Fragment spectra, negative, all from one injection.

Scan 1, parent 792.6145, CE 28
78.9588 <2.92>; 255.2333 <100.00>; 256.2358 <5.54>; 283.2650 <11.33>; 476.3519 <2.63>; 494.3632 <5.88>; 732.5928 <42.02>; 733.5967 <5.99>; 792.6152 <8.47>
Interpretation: Tentatively the lipid PC O-34:0 (C42H86NO7P, [M+HCOO]-). (p = 0.67). tR 9.1 min.
Peak assignments: 792.6152 C43H87NO9P- (precursor); 732.5928 C41H83NO7P-; 494.3632 C25H53NO6P-; 283.2650 C18H35O2-; 255.2333 C16H31O2-

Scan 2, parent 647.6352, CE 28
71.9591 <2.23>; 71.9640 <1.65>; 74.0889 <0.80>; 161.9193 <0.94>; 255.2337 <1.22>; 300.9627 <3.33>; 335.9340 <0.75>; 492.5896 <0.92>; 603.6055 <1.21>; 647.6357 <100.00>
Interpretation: Reads as inorganic or metal-containing ion. (p = 0.65). tR 9.1 min.

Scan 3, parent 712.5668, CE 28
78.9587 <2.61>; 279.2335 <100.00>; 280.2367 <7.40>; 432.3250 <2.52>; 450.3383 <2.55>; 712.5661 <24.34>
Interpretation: Ion formula probably C41H79NO6P-. (p = 0.53). tR 9.1 min.
Peak assignments: 712.5661 C41H79NO6P- (precursor); 279.2335 C18H31O2-

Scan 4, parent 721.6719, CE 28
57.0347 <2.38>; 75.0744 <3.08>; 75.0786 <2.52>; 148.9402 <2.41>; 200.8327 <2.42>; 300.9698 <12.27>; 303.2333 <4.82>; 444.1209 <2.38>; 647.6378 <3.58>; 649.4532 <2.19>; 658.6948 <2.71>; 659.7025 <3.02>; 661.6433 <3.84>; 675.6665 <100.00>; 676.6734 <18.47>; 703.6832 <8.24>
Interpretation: Precursor loses CH2O2 to 675.6665. Tentative formulas, best first: C46H89O5- (score 0.95, explains 48%). Assuming C46H89O5-: fragment formulas: 675.6665 C45H87O3-, 303.2333 C20H31O2-. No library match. tR 9.1 min.

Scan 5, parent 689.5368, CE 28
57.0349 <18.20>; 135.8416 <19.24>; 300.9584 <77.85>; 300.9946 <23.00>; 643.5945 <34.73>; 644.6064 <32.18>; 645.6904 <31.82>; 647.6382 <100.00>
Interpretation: Ion formula probably C42H73O7-. tR 9.1 min.

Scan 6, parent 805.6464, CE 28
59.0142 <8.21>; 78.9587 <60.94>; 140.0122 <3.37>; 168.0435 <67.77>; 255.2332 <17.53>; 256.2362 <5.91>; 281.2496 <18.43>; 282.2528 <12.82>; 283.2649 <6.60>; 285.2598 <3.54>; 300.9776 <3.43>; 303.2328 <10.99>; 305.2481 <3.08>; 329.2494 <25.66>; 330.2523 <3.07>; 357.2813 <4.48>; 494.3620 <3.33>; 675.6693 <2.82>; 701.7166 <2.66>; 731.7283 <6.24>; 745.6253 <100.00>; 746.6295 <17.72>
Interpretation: Likely the lipid SM 38:0;O2 (C43H89N2O6P, [M+HCOO]-). This scan alone may not settle the call. (p = 0.81) The spectrum may be mixed. tR 9.1 min.
Peak assignments: 745.6253 C42H86N2O6P-; 357.2813 C24H37O2-; 329.2494 C22H33O2-; 303.2328 C20H31O2-; 283.2649 C18H35O2-; 281.2496 C18H33O2-; 255.2332 C16H31O2-; 168.0435 C4H11NO4P-; 78.9587 O3P-; 59.0142 C2H3O2-

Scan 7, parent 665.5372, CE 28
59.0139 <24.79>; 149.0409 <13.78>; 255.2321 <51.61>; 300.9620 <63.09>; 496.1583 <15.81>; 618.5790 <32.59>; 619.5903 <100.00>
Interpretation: Ion formula probably C40H73O7-. This scan alone may not settle the call. tR 9.1 min.

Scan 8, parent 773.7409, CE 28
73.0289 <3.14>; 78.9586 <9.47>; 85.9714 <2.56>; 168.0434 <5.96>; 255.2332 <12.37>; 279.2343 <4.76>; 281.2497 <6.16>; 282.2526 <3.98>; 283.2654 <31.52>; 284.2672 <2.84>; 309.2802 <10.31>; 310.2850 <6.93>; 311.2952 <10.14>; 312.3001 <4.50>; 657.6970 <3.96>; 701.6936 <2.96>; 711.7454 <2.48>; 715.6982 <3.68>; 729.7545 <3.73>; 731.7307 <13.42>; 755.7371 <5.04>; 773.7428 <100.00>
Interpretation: Ion formula probably C51H97O4-. Likely class: Glycerolipids. (p = 0.81). tR 9.2 min.
Possible structures for C51H98O4 [M-H]- (probability): 0.14 31-icos-13-enoyloxyhentriacontanoic acid, CCCCCCC=CCCCCCCCCCCCC(=O)OCCCCCCCCCCCCCCCCCCCCCCCCCCCCCCC(=O)O; 0.12 33-[(Z)-octadec-9-enoyl]oxytritriacontanoic acid, CCCCCCCCC=CCCCCCCCC(=O)OCCCCCCCCCCCCCCCCCCCCCCCCCCCCCCCCC(=O)O; 0.11 31-icos-11-enoyloxyhentriacontanoic acid, CCCCCCCCC=CCCCCCCCCCC(=O)OCCCCCCCCCCCCCCCCCCCCCCCCCCCCCCC(=O)O; 0.63 none of these
Peak assignments: 773.7428 C51H97O4- (precursor); 731.7307 C49H95O3-; 715.6982 C48H91O3-; 311.2952 C20H39O2-; 309.2802 C20H37O2-; 283.2654 C18H35O2-; 281.2497 C18H33O2-; 279.2343 C18H31O2-; 255.2332 C16H31O2-; 73.0289 C3H5O2-

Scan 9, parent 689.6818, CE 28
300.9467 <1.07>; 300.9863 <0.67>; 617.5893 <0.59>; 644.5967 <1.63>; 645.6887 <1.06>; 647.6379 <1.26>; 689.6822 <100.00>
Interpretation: Reads as inorganic or metal-containing ion. (p = 0.80). tR 9.2 min.

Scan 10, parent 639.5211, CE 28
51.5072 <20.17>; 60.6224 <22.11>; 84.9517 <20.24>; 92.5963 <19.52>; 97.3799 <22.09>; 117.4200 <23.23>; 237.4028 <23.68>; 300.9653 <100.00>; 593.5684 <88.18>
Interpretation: Reads as inorganic or metal-containing ion. This scan alone may not settle the call. (p = 0.78). tR 9.2 min.

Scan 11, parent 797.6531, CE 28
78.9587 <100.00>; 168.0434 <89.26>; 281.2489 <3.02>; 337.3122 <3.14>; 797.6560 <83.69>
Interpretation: Likely the lipid SM 41:2;O2 (C46H91N2O6P, [M-H]-). (p = 0.75). tR 9.2 min.
Peak assignments: 797.6560 C46H90N2O6P- (precursor); 168.0434 C4H11NO4P-; 78.9587 O3P-

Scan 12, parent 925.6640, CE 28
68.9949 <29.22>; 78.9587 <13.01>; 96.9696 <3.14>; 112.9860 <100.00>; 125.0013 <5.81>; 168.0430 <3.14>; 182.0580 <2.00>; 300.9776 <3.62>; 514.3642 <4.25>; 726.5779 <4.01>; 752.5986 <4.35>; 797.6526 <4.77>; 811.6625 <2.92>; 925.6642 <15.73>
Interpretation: Ion formula probably C49H95N2NaO10P-. Another ion of the same compound would help confirm this. (p = 0.84). tR 9.2 min.
Peak assignments: 925.6642 C49H95N2NaO10P- (precursor); 752.5986 C44H83NO6P-; 726.5779 C40H82NNaO6P-; 514.3642 C26H54NNaO5P-; 112.9860 C2H2NaO4-; 78.9587 O3P-; 68.9949 CH2NaO2-

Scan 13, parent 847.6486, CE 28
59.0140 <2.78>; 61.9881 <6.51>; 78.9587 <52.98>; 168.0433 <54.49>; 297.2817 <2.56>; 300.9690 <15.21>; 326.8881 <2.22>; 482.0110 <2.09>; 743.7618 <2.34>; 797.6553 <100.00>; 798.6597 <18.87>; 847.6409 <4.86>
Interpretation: Tentatively the lipid SM 42:2;O2 (C47H93N2O6P, [M+Cl]-). (p = 0.54). tR 9.2 min.

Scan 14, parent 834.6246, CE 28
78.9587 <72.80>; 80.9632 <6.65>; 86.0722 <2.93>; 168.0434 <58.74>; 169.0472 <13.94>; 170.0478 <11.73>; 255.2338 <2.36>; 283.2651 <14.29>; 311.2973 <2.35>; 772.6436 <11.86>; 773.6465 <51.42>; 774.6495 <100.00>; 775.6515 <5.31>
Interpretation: Ion formula probably C45H89NO10P-. The spectrum may be mixed. tR 9.2 min.

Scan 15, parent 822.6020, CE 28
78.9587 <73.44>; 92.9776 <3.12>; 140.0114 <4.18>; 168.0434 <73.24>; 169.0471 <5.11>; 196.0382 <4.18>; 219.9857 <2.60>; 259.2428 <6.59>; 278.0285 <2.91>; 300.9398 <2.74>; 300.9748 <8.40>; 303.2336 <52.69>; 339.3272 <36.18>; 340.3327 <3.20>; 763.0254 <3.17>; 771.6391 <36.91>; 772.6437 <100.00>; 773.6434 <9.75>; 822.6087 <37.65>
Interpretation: The ion is C47H85NO8P-. Likely class: Glycerophospholipids. (p = 0.96) The spectrum may be mixed. tR 9.2 min.
Peak assignments: 822.6087 C47H85NO8P- (precursor); 339.3272 C22H43O2-; 303.2336 C20H31O2-; 259.2428 C19H31-; 196.0382 C5H11NO5P-; 168.0434 C4H11NO4P-; 140.0114 C2H7NO4P-; 78.9587 O3P-

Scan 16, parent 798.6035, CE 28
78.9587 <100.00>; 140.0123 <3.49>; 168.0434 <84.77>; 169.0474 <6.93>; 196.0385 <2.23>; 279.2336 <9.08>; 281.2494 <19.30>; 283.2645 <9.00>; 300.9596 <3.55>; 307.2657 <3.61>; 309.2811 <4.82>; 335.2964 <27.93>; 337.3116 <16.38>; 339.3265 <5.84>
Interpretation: Ion formula probably C45H85NO8P-. Another ion of the same compound would help confirm this. (p = 0.71). tR 9.2 min.
Peak assignments: 339.3265 C22H43O2-; 337.3116 C22H41O2-; 335.2964 C22H39O2-; 309.2811 C20H37O2-; 283.2645 C18H35O2-; 281.2494 C18H33O2-; 279.2336 C18H31O2-; 168.0434 C4H11NO4P-; 78.9587 O3P-

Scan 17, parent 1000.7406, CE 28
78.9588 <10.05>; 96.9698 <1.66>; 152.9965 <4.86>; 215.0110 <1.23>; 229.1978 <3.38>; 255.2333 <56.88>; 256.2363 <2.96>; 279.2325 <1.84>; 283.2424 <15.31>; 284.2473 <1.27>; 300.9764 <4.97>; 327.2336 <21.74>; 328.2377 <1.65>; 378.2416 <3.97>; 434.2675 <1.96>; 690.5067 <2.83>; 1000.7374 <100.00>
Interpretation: [M-H]- of C59H104NO9P; a weak lead is CCC=CCC=CCC=CCC=CCC=CCC=CCCC(=O)OC(COC(=O)CCCCCCCCCCCCCCC)COP(=O)(O)OCCNC(=O)CCCCCCCCCCCCCCC or something close to it. Likely class: Glycerophospholipids. (p = 0.54). tR 9.2 min.
Possible structures for C59H104NO9P [M-H]- (probability): 0.54 CCC=CCC=CCC=CCC=CCC=CCC=CCCC(=O)OC(COC(=O)CCCCCCCCCCCCCCC)COP(=O)(O)OCCNC(=O)CCCCCCCCCCCCCCC; 0.17 CCC=CCC=CCC=CCC=CCC=CCC=CCCC(=O)OCC(COP(=O)(O)OCCNC(=O)CCCCCCCCCCCCCCC)OC(=O)CCCCCCCCCCCCCCC; 0.29 none of these
Peak assignments: 1000.7374 C59H103NO9P- (precursor); 690.5067 C37H73NO8P-; 378.2416 C18H37NO5P-; 327.2336 C22H31O2-; 300.9764 C10H6O9P-; 255.2333 C16H31O2-; 152.9965 C3H6O5P-; 78.9588 O3P-

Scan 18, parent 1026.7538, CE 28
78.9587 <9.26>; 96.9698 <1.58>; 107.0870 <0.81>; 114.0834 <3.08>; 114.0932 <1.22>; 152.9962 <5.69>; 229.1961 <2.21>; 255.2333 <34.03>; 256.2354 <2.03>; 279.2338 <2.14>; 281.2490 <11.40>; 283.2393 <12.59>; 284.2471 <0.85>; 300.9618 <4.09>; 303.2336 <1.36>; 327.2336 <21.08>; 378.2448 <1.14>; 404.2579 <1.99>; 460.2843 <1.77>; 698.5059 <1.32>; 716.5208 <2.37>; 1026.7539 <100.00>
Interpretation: C61H105NO9P-; most likely C61H106NO9P as [M-H]-. No structure assigned. Likely class: Glycerophospholipids. (p = 0.84). tR 9.2 min.
Possible structures for C61H106NO9P [M-H]- (probability): 0.30 CCC=CCC=CCC=CCC=CCC=CCC=CCCC(=O)OC(COC(=O)CCCCCCCCCCCCCCC)COP(=O)(O)OCCNC(=O)CCCCCCCCCC=CCCCCCC; 0.08 CCC=CCC=CCC=CCC=CCC=CCC=CCCC(=O)OCC(COP(=O)(O)OCCNC(=O)CCCCCCCCCC=CCCCCCC)OC(=O)CCCCCCCCCCCCCCC; 0.06 CCC=CCC=CCC=CCC=CCC=CCC=CCCC(=O)OCC(COP(=O)(O)OCCNC(=O)CCCCCCCCCCCCCCC)OC(=O)CCCCCCCC=CCCCCCCCC; 0.06 CCC=CCC=CCC=CCC=CCC=CCC=CCCC(=O)OC(COC(=O)CCCCCCCC=CCCCCCCCC)COP(=O)(O)OCCNC(=O)CCCCCCCCCCCCCCC; 0.50 none of these
Peak assignments: 1026.7539 C61H105NO9P- (precursor); 460.2843 C23H43NO6P-; 404.2579 C20H39NO5P-; 327.2336 C22H31O2-; 303.2336 C20H31O2-; 281.2490 C18H33O2-; 279.2338 C18H31O2-; 255.2333 C16H31O2-; 229.1961 C17H25-; 152.9962 C3H6O5P-; 96.9698 H2O4P-; 78.9587 O3P-

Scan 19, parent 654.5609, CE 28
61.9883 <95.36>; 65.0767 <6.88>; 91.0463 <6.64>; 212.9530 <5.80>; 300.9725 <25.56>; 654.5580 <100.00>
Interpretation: Tentative formulas, best first: C40H77ClNO3- (score 0.22, explains 44%). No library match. tR 9.3 min.

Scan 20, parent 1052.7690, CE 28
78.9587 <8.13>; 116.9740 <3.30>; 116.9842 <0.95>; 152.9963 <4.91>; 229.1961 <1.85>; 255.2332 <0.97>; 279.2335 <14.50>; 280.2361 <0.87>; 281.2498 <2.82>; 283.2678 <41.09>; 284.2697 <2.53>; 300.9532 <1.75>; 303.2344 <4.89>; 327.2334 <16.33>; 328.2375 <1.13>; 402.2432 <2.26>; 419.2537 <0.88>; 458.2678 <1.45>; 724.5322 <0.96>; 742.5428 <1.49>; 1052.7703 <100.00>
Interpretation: Ion formula probably C63H107NO9P-. (p = 0.55). tR 9.3 min.
Possible structures for C63H108NO9P [M-H]- (probability): 0.30 CCC=CCC=CCC=CCC=CCC=CCC=CCCC(=O)OC(COC(=O)CCCCCCCCCCCCCCCCC)COP(=O)(O)OCCNC(=O)CCCCCCCC=CCC=CCCCCC; 0.16 CCC=CCC=CCC=CCC=CCC=CCC=CCCC(=O)OCC(COP(=O)(O)OCCNC(=O)CCCCCCCC=CCC=CCCCCC)OC(=O)CCCCCCCCCCCCCCCCC; 0.54 none of these
Peak assignments: 1052.7703 C63H107NO9P- (precursor); 327.2334 C22H31O2-; 303.2344 C20H31O2-; 281.2498 C18H33O2-; 279.2335 C18H31O2-; 229.1961 C17H25-; 152.9963 C3H6O5P-; 116.9740 C3H2O3P-; 78.9587 O3P-

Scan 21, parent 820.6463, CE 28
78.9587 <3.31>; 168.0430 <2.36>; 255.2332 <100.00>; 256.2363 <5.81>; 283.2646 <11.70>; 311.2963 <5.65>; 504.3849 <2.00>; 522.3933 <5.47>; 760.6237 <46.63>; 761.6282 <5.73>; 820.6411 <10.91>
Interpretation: Tentatively the lipid PC O-36:0 (C44H90NO7P, [M+HCOO]-). (p = 0.62). tR 9.3 min.
Peak assignments: 820.6411 C45H91NO9P- (precursor); 760.6237 C43H87NO7P-; 522.3933 C27H57NO6P-; 311.2963 C20H39O2-; 283.2646 C18H35O2-; 255.2332 C16H31O2-

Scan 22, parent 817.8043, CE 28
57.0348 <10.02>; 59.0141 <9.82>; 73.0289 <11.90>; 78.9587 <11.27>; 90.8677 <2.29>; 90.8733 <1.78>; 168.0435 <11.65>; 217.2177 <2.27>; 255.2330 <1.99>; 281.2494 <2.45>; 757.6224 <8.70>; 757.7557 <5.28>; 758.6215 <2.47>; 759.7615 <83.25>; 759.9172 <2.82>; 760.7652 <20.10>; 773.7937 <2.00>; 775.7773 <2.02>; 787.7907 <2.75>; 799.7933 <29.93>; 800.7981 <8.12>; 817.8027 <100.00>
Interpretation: Ion formula probably C54H105O4-. This scan alone may not settle the call. (p = 0.84). tR 9.3 min.
Peak assignments: 817.8027 C54H105O4- (precursor); 799.7933 C54H103O3-; 759.7615 C51H99O3-; 73.0289 C3H5O2-; 59.0141 C2H3O2-; 57.0348 C3H5O-

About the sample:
Organism or sample type: Mus musculus
Acquired on: Thermo Q Exactive HF hybrid Orbitrap
Preparation in this study: Liver homogenised in PBS, SPLASH internal standards, Bligh-Dyer extraction, resuspended in methanol:chloroform 9:1; Vanquish UHPLC with Q Exactive HF, data-dependent acquisition, positive and negative ESI.
Sample: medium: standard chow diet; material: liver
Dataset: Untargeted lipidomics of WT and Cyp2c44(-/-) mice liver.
